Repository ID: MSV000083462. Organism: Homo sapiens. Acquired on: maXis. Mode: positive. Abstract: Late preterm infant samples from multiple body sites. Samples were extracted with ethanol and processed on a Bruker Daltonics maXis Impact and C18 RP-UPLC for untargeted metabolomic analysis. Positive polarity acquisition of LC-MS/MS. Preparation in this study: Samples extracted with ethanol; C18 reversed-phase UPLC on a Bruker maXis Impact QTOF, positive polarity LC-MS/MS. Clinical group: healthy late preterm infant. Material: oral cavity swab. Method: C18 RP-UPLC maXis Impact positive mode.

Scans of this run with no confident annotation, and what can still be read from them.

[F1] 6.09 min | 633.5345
    337.108/8
    300.266/8
    299.261/42 "C18H35O3+"
    282.255/11
    281.250/58 "C18H33O2+"
    263.240/35 "C18H31O+"
    245.229/20 "C18H29+"
    155.145/9 "C10H19O+"
    150.065/11
    149.061/100 "C9H9O2+"
Result: Best ion formula, uncertain: C36H73O8+. This scan alone may not settle the call.

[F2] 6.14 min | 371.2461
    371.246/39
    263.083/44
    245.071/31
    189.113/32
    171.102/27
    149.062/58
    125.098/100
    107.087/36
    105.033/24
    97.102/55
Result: Low-mass fragments fit 107.087 C8H11+, 97.102 C7H13+.

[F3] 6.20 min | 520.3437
    520.347/2 "C26H51NO7P+ (precursor)"
    185.078/7
    184.075/100
    150.064/2
    149.061/21 "C9H9O2+"
    125.000/4 "C2H6O4P+"
    105.034/2
Result: C26H51NO7P+; most likely C26H50NO7P as [M+H]+. No structure assigned. Class: Glycerophospholipids.

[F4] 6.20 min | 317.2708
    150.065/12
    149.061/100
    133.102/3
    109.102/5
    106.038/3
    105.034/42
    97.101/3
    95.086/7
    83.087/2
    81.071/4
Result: C18H37O4+; most likely C18H36O4 as [M+H]+. No structure assigned.

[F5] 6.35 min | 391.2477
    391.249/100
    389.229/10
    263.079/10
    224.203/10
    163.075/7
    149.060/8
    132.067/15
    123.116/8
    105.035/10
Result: Best ion formula, uncertain: C23H35O5+. This scan alone may not settle the call.

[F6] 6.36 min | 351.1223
    351.122/100 "C21H19O5+ (precursor)"
    349.199/8
    311.191/8
    165.135/7
    165.091/7 "C10H13O2+"
    151.115/8
    133.100/6 "C10H13+"
    119.086/7 "C9H11+"
    107.087/7 "C8H11+"
    81.071/7 "C6H9+"
Result: Composition C21H19O5+; not identified further. This scan alone may not settle the call.

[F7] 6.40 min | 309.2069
    207.137/2
    194.126/13
    193.123/100 "C12H17O2+"
    179.109/9 "C11H15O2+"
    123.044/12 "C7H7O2+"
    81.033/2
Result: C18H29O4+; most likely C18H28O4 as [M+H]+. No structure assigned.

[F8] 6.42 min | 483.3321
    465.323/65 "C27H45O6+"
    448.316/32
    447.312/71 "C27H43O5+"
    430.306/33
    429.305/85 "C27H41O4+"
    420.320/19
    419.317/100 "C26H43O4+"
    402.309/18
    401.306/61 "C26H41O3+"
    109.065/18 "C7H9O+"
Result: C27H47O7+; most likely C27H46O7 as [M+H]+. No structure assigned.

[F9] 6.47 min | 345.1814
    345.182/69 "C15H31NaO5P+ (precursor)"
    289.121/28 "C11H23NaO5P+"
    233.054/11 "C7H15NaO5P+"
    215.048/6
    164.079/16
    163.076/90 "C10H11O2+"
    106.037/11
    105.034/100 "C7H5O+"
    95.050/5 "C6H7O+"
    77.040/5 "C6H5+"
Result: C15H31NaO5P+; most likely C15H31O5P as [M+Na]+. No structure assigned. Class: Organic phosphonic acids and derivatives. This scan alone may not settle the call.
Ranked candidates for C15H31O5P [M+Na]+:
- butyl 3-dibutoxyphosphorylpropanoate, CCCCOC(=O)CCP(=O)(OCCCC)OCCCC, p=0.33
- butyl 2-dibutoxyphosphorylpropanoate, CCCCOC(=O)C(C)P(=O)(OCCCC)OCCCC, p=0.05
- something else, p=0.62

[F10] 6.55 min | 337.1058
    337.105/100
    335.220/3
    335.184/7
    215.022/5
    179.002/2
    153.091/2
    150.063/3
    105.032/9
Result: Best ion formula, uncertain: C18H18NaO5+. This scan alone may not settle the call.

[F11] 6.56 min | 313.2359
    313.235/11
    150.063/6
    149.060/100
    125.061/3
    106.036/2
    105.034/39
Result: Formula candidates: C18H33O4+, score 0.32.

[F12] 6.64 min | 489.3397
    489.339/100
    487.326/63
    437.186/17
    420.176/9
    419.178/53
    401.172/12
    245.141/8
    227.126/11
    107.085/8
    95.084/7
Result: Unassigned.

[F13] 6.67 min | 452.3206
    317.197/22
    295.074/15
    255.160/13
    217.109/14 "C10H17O5+"
    173.081/15 "C8H13O4+"
    163.133/33 "C8H19O3+"
    157.086/21 "C8H13O3+"
    155.071/100 "C8H11O3+"
    145.122/21 "C8H17O2+"
    89.060/21 "C4H9O2+"
Result: Tentatively Bis[2-(2-butoxyethoxy)ethyl] hexandioate, CCCCOCCOCCOC(=O)CCCCC(=O)OCCOCCOCCCC (C22H42O8, [M+NH4]+).
Ranked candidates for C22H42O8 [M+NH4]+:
- Bis[2-(2-butoxyethoxy)ethyl] hexandioate, CCCCOCCOCCOC(=O)CCCCC(=O)OCCOCCOCCCC, p=0.66
- bis[2-[2-(2-methylpropoxy)ethoxy]ethyl] hexanedioate, CC(C)COCCOCCOC(=O)CCCCC(=O)OCCOCCOCC(C)C, p=0.05
- something else, p=0.29

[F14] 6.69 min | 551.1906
    193.086/6 "C11H13O3+"
    163.076/2
    150.064/11
    149.060/100 "C9H9O2+"
    105.034/11 "C7H5O+"
Result: Composition C30H31O10+; not identified further. Class: Benzene and substituted derivatives. This scan alone may not settle the call.

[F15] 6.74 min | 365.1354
    365.136/100 "C20H22NaO5+ (precursor)"
    243.099/5 "C13H16NaO3+"
    215.022/5
    197.012/3
    179.002/2
    164.079/1
    163.075/5 "C10H11O2+"
    160.992/1
    106.037/2
    105.033/16 "C7H5O+"
Result: Tentatively Di(propylene glycol) dibenzoate, CC(COCC(C)OC(=O)c1ccccc1)OC(=O)c1ccccc1 (C20H22O5, [M+Na]+).
Ranked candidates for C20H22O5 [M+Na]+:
- Di(propylene glycol) dibenzoate, CC(COCC(C)OC(=O)c1ccccc1)OC(=O)c1ccccc1, p=0.55
- 2-(2-benzoyloxypropoxy)propyl benzoate, CC(COC(=O)c1ccccc1)OCC(C)OC(=O)c1ccccc1, p=0.16
- 2-(1-benzoyloxypropan-2-yloxy)propyl benzoate, CC(COC(=O)c1ccccc1)OC(C)COC(=O)c1ccccc1, p=0.07
- something else, p=0.22

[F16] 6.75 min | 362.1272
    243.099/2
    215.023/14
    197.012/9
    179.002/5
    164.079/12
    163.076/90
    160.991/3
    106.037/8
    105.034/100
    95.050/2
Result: Formula candidates: C17H21N3O4P+, score 0.09.

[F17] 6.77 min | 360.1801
    215.023/11
    197.013/7
    179.002/4
    164.079/9
    163.075/100 "C10H11O2+"
    106.037/6
    105.033/91 "C7H5O+"
Result: Tentatively Di(propylene glycol) dibenzoate, CC(COCC(C)OC(=O)c1ccccc1)OC(=O)c1ccccc1 (C20H22O5, [M+NH4]+). Class: Benzene and substituted derivatives.
Ranked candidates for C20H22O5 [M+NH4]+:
- Di(propylene glycol) dibenzoate, CC(COCC(C)OC(=O)c1ccccc1)OC(=O)c1ccccc1, p=0.62
- 2-(2-benzoyloxypropoxy)propyl benzoate, CC(COC(=O)c1ccccc1)OCC(C)OC(=O)c1ccccc1, p=0.14
- 2-(1-benzoyloxypropan-2-yloxy)propyl benzoate, CC(COC(=O)c1ccccc1)OC(C)COC(=O)c1ccccc1, p=0.06
- 3-(3-benzoyloxypropoxy)propyl benzoate, O=C(OCCCOCCCOC(=O)c1ccccc1)c1ccccc1, p=0.04
- something else, p=0.14

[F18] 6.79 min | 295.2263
    277.216/34 "C18H29O2+"
    165.126/48 "C11H17O+"
    151.112/100 "C10H15O+"
    133.101/38 "C10H13+"
    109.100/27 "C8H13+"
    105.070/32 "C8H9+"
    95.049/42 "C6H7O+"
    91.055/27 "C7H7+"
    81.069/39 "C6H9+"
    81.033/50 "C5H5O+"
Result: A weak lead: FA 18:3;O, C18H30O3, [M+H]+.

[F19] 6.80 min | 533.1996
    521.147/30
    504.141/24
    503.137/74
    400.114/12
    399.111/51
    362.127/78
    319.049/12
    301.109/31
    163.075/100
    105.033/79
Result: Best ion formula, uncertain: C26H26FN8O4+. This spectrum alone may not be enough to confirm it.
Ranked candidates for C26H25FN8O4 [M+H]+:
- C#CCN(Cc1cc2c(=O)[nH]c(C)nc2cc1C)c1ccc(C(=O)NC(CCc2nn[nH]n2)C(=O)O)c(F)c1, p=0.50
- something else, p=0.50

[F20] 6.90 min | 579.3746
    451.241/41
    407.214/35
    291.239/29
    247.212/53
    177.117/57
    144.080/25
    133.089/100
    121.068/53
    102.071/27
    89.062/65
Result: Low-mass fragments fit 89.062 C4H9O2+. Commonly read as 89.062 (polyethylene glycol unit), though other structures fit.

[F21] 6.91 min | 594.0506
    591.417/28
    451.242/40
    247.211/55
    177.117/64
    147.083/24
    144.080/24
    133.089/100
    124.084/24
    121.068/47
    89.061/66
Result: Low-mass fragments fit 89.061 C4H9O2+. Commonly read as 89.061 (polyethylene glycol unit), though other structures fit.

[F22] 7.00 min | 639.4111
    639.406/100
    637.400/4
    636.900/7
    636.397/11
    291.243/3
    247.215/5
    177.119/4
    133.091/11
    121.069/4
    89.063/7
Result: Best ion formula, uncertain: C33H60NaO10+. This scan alone may not settle the call.

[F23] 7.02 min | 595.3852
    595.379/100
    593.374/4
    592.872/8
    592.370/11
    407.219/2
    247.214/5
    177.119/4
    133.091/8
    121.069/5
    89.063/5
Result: Best ion formula, uncertain: C31H56NaO9+. This scan alone may not settle the call.

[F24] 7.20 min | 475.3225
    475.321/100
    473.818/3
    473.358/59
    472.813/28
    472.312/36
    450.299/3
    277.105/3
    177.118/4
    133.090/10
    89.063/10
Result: Best ion formula, uncertain: C27H43N2O5+. This spectrum alone may not be enough to confirm it. Much of the strong signal is not assigned to this ion.

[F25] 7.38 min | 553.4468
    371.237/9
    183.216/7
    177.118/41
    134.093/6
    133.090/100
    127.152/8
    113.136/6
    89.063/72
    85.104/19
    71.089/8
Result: Best ion formula, uncertain: C28H61N2O8+. This ion alone may not settle the call. Much of the strong signal is not assigned to this ion.

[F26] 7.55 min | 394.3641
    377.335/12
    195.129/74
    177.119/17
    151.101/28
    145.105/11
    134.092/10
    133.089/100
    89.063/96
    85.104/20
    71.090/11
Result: Mass differences fit NH3 to 377.335.

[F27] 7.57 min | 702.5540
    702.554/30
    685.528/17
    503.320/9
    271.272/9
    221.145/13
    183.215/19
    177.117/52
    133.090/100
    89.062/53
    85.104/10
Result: Mass differences fit NH3 to 685.528. Low-mass fragments fit 89.062 C4H9O2+. Commonly read as 89.062 (polyethylene glycol unit), though other structures fit.

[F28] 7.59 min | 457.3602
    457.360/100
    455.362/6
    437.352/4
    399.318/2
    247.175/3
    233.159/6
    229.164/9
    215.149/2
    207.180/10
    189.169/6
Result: Mass differences fit HF to 437.352.

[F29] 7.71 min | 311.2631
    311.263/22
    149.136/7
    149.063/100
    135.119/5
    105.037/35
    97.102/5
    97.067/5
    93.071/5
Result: Low-mass fragments fit 135.119 C10H15+, 93.071 C7H9+.

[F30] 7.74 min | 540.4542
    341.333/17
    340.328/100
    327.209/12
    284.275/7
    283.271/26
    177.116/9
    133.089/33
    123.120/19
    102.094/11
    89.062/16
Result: Best ion formula, uncertain: C28H62NO8+. This scan alone may not settle the call.

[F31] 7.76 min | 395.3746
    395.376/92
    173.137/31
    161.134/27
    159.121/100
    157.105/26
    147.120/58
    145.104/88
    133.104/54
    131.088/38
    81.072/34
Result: Low-mass fragments fit 81.072 C6H9+.

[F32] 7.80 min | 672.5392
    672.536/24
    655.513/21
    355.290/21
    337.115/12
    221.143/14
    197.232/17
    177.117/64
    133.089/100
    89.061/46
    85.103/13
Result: Mass differences fit NH3 to 655.513. Low-mass fragments fit 89.061 C4H9O2+. Commonly read as 89.061 (polyethylene glycol unit), though other structures fit.

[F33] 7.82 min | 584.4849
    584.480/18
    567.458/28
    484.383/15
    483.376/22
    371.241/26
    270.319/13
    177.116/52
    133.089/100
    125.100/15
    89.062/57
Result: Mass differences fit NH3 to 567.458.

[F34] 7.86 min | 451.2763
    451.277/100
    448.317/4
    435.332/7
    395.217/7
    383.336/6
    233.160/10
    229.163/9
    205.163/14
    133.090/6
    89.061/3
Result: Mass differences fit C4H8 to 395.217. Low-mass fragments fit 89.061 C4H9O2+. Commonly read as 89.061 (polyethylene glycol unit), though other structures fit.
